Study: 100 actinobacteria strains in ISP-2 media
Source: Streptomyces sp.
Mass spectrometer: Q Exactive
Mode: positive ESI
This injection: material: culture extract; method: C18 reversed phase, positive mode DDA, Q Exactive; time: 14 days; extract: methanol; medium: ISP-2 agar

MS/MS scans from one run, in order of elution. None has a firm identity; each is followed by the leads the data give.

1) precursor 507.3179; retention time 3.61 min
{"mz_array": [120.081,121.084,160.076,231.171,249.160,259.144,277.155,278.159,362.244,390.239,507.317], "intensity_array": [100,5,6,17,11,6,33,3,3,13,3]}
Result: Ion formula probably C26H43N4O6+.
Peak formulas, by exact mass: 507.317: precursor; 390.239: C21H32N3O4+; 277.155: C15H21N2O3+; 259.144: C15H19N2O2+; 249.160: C14H21N2O2+; 231.171: C11H23N2O3+; 160.076: C10H10NO+; 120.081: C8H10N+

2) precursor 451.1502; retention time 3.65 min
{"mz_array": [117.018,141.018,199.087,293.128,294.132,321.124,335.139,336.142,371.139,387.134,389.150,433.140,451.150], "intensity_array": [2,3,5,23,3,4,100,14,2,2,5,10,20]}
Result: Ion formula probably C24H23N2O7+.
Peak formulas, by exact mass: 451.150: precursor; 433.140: C24H21N2O6+; 389.150: C23H21N2O4+; 335.139: C20H19N2O3+; 293.128: C18H17N2O2+; 199.087: C12H11N2O+

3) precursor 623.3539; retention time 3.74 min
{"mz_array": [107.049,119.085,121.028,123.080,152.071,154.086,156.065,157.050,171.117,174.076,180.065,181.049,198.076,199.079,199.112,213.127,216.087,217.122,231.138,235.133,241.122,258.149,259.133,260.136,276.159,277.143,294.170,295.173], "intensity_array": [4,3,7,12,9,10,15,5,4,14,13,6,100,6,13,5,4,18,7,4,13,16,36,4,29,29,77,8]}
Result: Ion formula probably C32H51N2O10+.
Peak formulas, by exact mass: 294.170: C16H24NO4+; 277.143: C16H21O4+; 276.159: C16H22NO3+; 259.133: C16H19O3+; 258.149: C16H20NO2+; 241.122: C16H17O2+; 231.138: C15H19O2+; 217.122: C14H17O2+; 216.087: C9H14NO5+; 213.127: C15H17O+; 199.112: C14H15O+; 198.076: C9H12NO4+; 181.049: C9H9O4+; 180.065: C9H10NO3+; 174.076: C7H12NO4+; 157.050: C7H9O4+; 156.065: C7H10NO3+; 154.086: C8H12NO2+; 152.071: C8H10NO2+; 123.080: C8H11O+; 121.028: C7H5O2+; 107.049: C7H7O+

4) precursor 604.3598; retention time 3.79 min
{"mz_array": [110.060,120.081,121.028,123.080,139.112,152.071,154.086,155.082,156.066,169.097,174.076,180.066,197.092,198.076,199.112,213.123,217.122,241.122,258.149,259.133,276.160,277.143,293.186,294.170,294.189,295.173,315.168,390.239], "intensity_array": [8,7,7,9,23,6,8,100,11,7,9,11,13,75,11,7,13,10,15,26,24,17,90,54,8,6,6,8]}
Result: Formula candidates: C32H50N3O8+ 0.25. Low-mass fragments fit 156.066 C7H10NO3+, 155.082 C7H11N2O2+, 154.086 C8H12NO2+, 152.071 C8H10NO2+, 139.112 C9H15O+, 120.081 C8H10N+, 110.060 C6H8NO+.

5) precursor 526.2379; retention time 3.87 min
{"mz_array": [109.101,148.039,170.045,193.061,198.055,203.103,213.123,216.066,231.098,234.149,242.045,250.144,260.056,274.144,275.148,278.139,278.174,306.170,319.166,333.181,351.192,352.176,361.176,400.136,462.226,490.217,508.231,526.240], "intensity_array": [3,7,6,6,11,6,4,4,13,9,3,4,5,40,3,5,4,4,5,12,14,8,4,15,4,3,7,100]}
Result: Formula candidates: C24H36N3O10+ 0.28. Low-mass fragments fit 109.101 C8H13+.

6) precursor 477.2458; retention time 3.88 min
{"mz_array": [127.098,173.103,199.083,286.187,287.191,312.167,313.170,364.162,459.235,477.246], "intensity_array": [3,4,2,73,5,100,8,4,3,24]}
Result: Ion C22H33N6O6+, likely [M+H]+ of C22H32N6O6; structure open. Class: Carboxylic acids and derivatives.
Peak formulas, by exact mass: 477.246: precursor; 364.162: C16H22N5O5+; 312.167: C13H22N5O4+; 286.187: C12H24N5O3+; 173.103: C6H13N4O2+

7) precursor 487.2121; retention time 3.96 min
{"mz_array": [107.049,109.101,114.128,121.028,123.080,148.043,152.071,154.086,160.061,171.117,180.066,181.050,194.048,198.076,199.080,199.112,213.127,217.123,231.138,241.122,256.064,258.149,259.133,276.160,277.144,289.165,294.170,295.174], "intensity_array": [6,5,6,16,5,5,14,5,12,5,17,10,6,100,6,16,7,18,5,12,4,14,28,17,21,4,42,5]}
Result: Formula candidates: C22H35N2O8S+ 0.08. Low-mass fragments fit 154.086 C8H12NO2+, 152.071 C8H10NO2+, 114.128 C7H16N+, 107.049 C7H7O+.

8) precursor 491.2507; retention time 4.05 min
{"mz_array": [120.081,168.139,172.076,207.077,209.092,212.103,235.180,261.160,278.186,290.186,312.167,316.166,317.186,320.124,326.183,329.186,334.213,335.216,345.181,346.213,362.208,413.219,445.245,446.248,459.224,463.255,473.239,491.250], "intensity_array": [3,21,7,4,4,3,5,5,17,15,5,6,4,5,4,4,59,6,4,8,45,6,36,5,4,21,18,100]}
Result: Formula candidates: C24H35N4O7+ 0.68. The first would be C24H34N4O7 as [M+H]+. Under C24H35N4O7+: assigned ions: 473.239 C24H33N4O6+, 463.255 C23H35N4O6+, 459.224 C23H31N4O6+, 445.245 C23H33N4O5+, 413.219 C22H29N4O4+, 362.208 C19H28N3O4+, 346.213 C19H28N3O3+, 345.181 C19H25N2O4+, 334.213 C18H28N3O3+, 329.186 C19H25N2O3+, 320.124 C15H18N3O5+, 317.186 C18H25N2O3+, 316.166 C17H22N3O3+, 290.186 C16H24N3O2+, 278.186 C15H24N3O2+, 261.160 C15H21N2O2+, 235.180 C14H23N2O+, 212.103 C9H14N3O3+, 209.092 C10H13N2O3+, 207.077 C10H11N2O3+, 172.076 C11H10NO+, 168.139 C10H18NO+, 120.081 C8H10N+. Losses from the precursor: H2O to 473.239, CO to 463.255, CH2O2 to 445.245, C5H7NO3 to 362.208.
